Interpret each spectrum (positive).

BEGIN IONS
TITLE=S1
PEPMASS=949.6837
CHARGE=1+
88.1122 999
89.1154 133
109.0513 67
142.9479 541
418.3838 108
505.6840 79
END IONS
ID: Low-mass fragments fit 109.0513 C4H5N4+, 88.1122 C5H14N+.

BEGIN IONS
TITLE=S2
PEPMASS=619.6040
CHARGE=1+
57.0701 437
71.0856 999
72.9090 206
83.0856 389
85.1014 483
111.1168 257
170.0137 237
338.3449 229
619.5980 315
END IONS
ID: Formula candidates: C41H79O3+ 0.74. The first would be C41H78O3 as [M+H]+. If C41H79O3+: fragment formulas: 111.1168 C8H15+, 85.1014 C6H13+, 83.0856 C6H11+, 71.0856 C5H11+, 57.0701 C4H9+.

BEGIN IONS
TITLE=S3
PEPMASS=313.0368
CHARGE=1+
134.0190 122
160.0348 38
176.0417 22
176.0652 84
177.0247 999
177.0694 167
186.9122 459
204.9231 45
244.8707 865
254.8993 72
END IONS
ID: Likely inorganic or metal-containing ion. Estimated probability 0.80.

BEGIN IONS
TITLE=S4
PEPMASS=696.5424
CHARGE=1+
59.0494 84 C3H7O+
250.2533 108 C17H32N+
262.2526 999 C18H32N+
269.3031 92
272.2583 105 C16H34NO2+
277.9008 86
487.4782 99
516.4773 407 C34H62NO2+
534.4937 109
620.6813 103
END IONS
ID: Composition C40H74NO8+; not identified further. Class: Sphingolipids. Estimated probability 1.00.

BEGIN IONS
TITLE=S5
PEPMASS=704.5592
184.0734 999 C5H15NO4P+
END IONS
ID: C39H79NO7P+; most likely C39H78NO7P as [M+H]+. No structure assigned. Class: Glycerophospholipids. Estimated probability 0.97.

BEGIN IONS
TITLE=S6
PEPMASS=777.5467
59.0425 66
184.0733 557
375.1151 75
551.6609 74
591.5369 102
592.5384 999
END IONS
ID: Composition C41H79NO10P+; not identified further. What was isolated is the M+1 isotope of that ion.

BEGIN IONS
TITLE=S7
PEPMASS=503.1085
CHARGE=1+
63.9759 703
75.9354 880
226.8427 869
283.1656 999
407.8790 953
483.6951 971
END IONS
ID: Likely inorganic or metal-containing ion. Estimated probability 0.65.

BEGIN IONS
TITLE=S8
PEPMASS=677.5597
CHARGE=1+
184.0735 999 C5H15NO4P+
END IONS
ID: Probably SM 32:0;O2, C37H77N2O6P, as [M+H]+. Estimated probability 0.88.

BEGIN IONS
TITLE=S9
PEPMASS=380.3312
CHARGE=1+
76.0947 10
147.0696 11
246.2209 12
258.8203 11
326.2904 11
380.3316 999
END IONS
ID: Tentative composition C27H42N+.

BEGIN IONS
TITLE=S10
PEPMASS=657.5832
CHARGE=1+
57.0703 112 C4H9+
67.0545 92 C5H7+
81.0698 118 C6H9+
83.0857 71 C6H11+
93.0704 107 C7H9+
95.0857 240 C7H11+
109.1014 103 C8H13+
205.1952 84 C15H25+
375.2167 77
657.5818 999 C43H77O4+ precursor
END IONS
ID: Tentative composition C43H77O4+.

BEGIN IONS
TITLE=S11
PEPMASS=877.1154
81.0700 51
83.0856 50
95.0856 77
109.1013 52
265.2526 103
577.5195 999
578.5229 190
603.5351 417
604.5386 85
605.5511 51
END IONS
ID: Low-mass fragments fit 109.1013 C8H13+, 95.0856 C7H11+, 81.0700 C6H9+.

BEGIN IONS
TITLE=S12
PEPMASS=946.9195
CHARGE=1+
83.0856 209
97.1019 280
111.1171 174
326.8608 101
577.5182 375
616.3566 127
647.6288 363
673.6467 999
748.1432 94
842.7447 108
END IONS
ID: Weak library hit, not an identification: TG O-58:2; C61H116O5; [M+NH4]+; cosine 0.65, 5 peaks. Low-mass fragments fit 111.1171 C8H15+, 97.1019 C7H13+, 83.0856 C6H11+.

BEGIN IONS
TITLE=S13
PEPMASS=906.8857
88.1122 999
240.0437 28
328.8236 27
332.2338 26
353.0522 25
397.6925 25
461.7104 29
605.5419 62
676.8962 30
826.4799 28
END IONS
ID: Tentative composition C58H116NO5+. Estimated probability 0.72.

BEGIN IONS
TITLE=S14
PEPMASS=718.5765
64.9817 39
68.1496 37
108.2357 43
184.0734 999 C5H15NO4P+
223.5420 45
245.5860 48
577.5218 294 C37H69O4+
END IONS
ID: Probably PC O-32:1, C40H80NO7P, as [M+H]+. Estimated probability 0.82.

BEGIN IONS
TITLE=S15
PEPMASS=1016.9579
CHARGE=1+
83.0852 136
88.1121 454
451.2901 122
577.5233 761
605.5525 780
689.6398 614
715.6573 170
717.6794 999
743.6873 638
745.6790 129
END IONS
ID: Tentative composition C65H126NO6+. The call may need more than this one scan.

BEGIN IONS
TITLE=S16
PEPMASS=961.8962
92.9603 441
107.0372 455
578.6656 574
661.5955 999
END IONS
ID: Tentative composition C65H117O4+. Some main peaks are unassigned, so the spectrum may be mixed.

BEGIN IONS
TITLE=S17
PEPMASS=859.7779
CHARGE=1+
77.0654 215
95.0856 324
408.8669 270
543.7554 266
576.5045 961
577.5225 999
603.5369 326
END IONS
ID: Tentative composition C55H103O6+.

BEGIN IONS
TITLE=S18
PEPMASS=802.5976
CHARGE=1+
85.1201 28
118.9222 27
182.9547 30
184.0736 999 C5H15NO4P+
186.8801 36
349.3221 38
END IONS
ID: Probably PC 36:2;O, C44H84NO9P, as [M+H]+. Estimated probability 0.81.

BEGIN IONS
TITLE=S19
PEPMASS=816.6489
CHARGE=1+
91.3677 96
184.0736 999 C5H15NO4P+
END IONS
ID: C46H91NO8P+; most likely C46H90NO8P as [M+H]+. No structure assigned. Class: Glycerophospholipids. This scan alone may not settle the call. Estimated probability 0.90.

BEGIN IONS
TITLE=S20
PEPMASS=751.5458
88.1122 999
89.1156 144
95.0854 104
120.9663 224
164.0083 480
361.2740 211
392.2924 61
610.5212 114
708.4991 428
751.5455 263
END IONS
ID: Probably PE O-36:3, C41H78NO7P, as [M+Na]+. What was isolated is the M+1 isotope of that ion. Estimated probability 0.74.

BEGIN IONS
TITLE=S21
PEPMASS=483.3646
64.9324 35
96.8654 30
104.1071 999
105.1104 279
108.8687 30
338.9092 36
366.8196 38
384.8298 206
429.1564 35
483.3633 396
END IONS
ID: C24H53NO6P+; most likely C24H52NO6P as [M+H]+. No structure assigned. Class: Glycerophospholipids. What was isolated is the M+1 isotope of that ion. Estimated probability 0.78.

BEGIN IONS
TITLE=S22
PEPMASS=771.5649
86.0964 25
184.0735 999 C5H15NO4P+
185.0769 85
630.5436 27
END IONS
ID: Probably PC 34:4, C42H76NO8P, as [M+NH4]+. Estimated probability 0.79.

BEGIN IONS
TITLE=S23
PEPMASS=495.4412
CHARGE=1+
57.0704 232 C4H9+
71.0858 234 C5H11+
81.0700 166 C6H9+
83.0858 140 C6H11+
85.1014 128 C6H13+
95.0857 229 C7H11+
109.1012 177 C8H13+
147.0762 127
183.1733 135
495.4435 999 C31H59O4+ precursor
END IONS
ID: Tentative composition C31H59O4+.

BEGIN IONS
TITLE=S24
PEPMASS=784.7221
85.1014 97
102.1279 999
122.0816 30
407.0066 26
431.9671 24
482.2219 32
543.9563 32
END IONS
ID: Low-mass fragments fit 102.1279 C6H16N+, 85.1014 C6H13+.

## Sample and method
Organism: Homo sapiens
Mass spectrometer: Thermo Q Exactive Orbitrap
Preparation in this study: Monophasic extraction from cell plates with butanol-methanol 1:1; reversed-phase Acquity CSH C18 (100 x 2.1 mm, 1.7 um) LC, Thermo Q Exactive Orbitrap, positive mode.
Sample: material: prostate cancer cells; genotype: wild type control; extract: butanol-methanol 1:1; strain: 22Rv1; condition: 22rv1_CTL
Title: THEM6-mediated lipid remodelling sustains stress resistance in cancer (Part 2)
